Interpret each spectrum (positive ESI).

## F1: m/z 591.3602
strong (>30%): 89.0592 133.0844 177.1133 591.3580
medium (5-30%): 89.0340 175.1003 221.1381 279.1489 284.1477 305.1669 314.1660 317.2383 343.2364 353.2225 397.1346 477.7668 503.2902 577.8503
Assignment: [M+H]+ of C26H54O14, probably HO-PEG13-OH, OCCOCCOCCOCCOCCOCCOCCOCCOCCOCCOCCOCCOCCO. Retention time: 3.4 min.

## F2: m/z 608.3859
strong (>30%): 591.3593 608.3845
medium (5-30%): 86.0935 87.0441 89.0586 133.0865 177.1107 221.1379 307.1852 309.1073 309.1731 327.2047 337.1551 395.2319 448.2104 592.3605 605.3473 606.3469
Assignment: The ion is C26H58NO14+. Retention time: 3.4 min.

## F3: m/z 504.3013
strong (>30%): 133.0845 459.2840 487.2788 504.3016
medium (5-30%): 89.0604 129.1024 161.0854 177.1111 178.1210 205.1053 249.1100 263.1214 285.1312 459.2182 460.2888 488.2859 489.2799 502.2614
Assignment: Ion formula probably C21H46NO12+. This scan alone may not settle the call. Retention time: 3.4 min.

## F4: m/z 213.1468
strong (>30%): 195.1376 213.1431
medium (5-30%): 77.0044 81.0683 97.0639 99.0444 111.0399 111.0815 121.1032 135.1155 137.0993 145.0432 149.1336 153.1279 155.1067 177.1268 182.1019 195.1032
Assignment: By mass alone: 155.1067 C9H15O2+, 99.0444 C5H7O2+. Retention time: 3.4 min.

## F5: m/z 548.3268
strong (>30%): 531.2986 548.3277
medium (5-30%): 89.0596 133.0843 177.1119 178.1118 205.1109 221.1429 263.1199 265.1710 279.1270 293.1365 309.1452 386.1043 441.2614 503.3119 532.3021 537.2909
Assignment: Ion formula probably C23H50NO13+. This scan alone may not settle the call. Retention time: 3.5 min.

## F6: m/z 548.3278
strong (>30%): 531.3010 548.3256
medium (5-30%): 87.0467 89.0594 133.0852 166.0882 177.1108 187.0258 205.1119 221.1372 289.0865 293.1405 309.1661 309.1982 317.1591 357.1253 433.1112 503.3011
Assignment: Ion formula probably C23H50NO13+. Retention time: 3.5 min.

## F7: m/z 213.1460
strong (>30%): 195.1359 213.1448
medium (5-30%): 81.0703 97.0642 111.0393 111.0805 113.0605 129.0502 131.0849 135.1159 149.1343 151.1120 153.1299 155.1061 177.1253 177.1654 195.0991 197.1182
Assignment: Mass differences fit H2O to 195.1359, 2 H2O to 177.1253. By mass alone: 135.1159 C10H15+. Formula candidates: C10H22NaO3+ (score 0.14, explains 45%). Retention time: 3.5 min.

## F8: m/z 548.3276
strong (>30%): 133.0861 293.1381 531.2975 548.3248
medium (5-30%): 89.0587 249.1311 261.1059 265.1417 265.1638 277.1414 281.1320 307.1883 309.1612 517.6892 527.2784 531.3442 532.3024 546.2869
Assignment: Ion formula probably C23H50NO13+. This scan alone may not settle the call. Retention time: 3.5 min.

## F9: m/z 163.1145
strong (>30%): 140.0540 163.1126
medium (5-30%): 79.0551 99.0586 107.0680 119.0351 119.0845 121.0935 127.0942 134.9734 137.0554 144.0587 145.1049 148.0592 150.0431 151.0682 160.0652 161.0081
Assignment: Mass differences fit 2 H2O to 127.0942. By mass alone: 79.0551 C6H7+. Retention time: 3.5 min.

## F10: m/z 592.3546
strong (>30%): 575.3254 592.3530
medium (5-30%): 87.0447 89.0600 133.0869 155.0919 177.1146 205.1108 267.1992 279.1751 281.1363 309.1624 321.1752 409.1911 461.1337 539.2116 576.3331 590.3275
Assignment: Ion formula probably C25H54NO14+. This scan alone may not settle the call. Retention time: 3.5 min.
Peak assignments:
m/z 87.0447 C4H7O2+
m/z 89.0600 C4H9O2+
m/z 177.1146 C11H15NO+•
m/z 267.1992 C19H25N+•
m/z 279.1751 C20H23O+
m/z 281.1363 C15H21O5+
m/z 309.1624 C24H21+
m/z 575.3254 C25H51O14+ (NH3 lost)
m/z 592.3530 C25H54NO14+ (precursor)

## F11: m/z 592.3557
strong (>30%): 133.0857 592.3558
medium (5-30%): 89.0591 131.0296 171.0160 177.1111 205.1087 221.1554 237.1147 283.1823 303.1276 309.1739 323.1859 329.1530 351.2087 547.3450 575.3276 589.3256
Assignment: Mass differences fit NH3 to 575.3276. By mass alone: 89.0591 C4H9O2+. Retention time: 3.5 min.

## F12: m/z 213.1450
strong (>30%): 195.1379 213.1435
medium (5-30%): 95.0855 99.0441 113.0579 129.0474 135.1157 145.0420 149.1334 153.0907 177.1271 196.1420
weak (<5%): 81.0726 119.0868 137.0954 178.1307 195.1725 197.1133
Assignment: No confident match or formula. Retention time: 3.6 min.

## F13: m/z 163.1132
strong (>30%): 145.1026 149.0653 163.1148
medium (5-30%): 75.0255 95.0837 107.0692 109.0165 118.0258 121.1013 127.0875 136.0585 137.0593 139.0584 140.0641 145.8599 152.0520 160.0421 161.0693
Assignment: Mass differences fit H2O to 145.1026, C2H2O to 121.1013. By mass alone: 121.1013 C9H13+. Retention time: 3.6 min.

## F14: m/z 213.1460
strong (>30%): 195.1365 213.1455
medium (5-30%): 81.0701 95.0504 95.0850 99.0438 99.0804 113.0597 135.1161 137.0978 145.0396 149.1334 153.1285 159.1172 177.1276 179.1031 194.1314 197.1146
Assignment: By mass alone: 135.1161 C10H15+. Retention time: 3.6 min.

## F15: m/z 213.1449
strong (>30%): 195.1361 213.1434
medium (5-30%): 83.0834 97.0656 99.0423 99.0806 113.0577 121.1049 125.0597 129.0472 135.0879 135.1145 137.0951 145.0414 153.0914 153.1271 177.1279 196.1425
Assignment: Not annotated. Retention time: 3.6 min.

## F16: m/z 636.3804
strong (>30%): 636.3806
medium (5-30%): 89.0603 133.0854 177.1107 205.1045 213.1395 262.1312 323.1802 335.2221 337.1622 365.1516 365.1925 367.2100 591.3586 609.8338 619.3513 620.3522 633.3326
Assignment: Ion formula probably C27H58NO15+. This scan alone may not settle the call. Retention time: 3.6 min.

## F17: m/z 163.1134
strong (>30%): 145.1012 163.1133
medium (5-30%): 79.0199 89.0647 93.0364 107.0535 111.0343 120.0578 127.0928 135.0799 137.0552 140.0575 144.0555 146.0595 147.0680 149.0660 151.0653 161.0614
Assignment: Mass differences fit 2 H2O to 127.0928. By mass alone: 145.1012 C11H13+. Retention time: 3.6 min.

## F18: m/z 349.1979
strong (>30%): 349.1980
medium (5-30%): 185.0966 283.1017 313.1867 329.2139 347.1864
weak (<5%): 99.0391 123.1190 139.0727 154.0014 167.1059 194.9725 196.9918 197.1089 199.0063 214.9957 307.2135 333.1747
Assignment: No annotation. Retention time: 3.6 min.

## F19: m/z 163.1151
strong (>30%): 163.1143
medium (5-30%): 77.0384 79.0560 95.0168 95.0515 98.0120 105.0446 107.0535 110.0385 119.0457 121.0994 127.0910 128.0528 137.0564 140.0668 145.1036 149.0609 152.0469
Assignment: Mass differences fit H2O to 145.1036, C4H8 to 107.0535, C5H8 to 95.0515. Retention time: 3.6 min.

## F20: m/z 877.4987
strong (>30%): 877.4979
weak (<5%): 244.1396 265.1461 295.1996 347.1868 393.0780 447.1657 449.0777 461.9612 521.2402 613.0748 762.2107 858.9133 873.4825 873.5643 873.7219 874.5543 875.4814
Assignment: Ion formula probably C38H78NaO20+. Another ion of the same compound would help confirm this. Retention time: 3.7 min.

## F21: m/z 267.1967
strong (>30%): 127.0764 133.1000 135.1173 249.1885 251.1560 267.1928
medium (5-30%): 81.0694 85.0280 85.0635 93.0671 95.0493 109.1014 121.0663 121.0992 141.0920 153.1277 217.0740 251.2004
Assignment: By mass alone: 153.1277 C10H17O+, 135.1173 C10H15+, 109.1014 C8H13+, 95.0493 C6H7O+, 85.0280 C4H5O2+, 81.0694 C6H9+. Retention time: 3.7 min.

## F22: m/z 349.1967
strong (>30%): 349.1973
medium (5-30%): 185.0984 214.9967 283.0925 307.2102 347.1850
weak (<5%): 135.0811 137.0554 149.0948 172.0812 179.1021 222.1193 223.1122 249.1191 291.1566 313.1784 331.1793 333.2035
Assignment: By mass alone: 135.0811 C9H11O+. Retention time: 3.7 min.

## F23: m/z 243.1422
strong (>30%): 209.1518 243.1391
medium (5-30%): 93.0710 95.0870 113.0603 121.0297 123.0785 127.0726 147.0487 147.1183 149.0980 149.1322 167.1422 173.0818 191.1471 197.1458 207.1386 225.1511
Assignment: By mass alone: 149.1322 C11H17+, 113.0603 C6H9O2+. Retention time: 3.7 min.

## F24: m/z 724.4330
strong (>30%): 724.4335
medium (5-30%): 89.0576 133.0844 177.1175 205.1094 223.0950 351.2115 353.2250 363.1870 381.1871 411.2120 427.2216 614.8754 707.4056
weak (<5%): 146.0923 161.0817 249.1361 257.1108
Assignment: Ion formula probably C31H66NO17+. This scan alone may not settle the call. Retention time: 3.7 min.

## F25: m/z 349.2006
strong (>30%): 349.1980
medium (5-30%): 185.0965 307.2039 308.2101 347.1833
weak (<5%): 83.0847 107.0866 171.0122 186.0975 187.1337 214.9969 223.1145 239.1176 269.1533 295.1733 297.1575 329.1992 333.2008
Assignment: Likely formula C20H28O5 ([M+H]+, ion C20H29O5+). Retention time: 3.7 min.

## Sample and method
Instrument: maXis
Study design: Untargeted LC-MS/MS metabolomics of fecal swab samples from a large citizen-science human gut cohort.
Run type: blank
Dataset: AmericanGut3K dataset
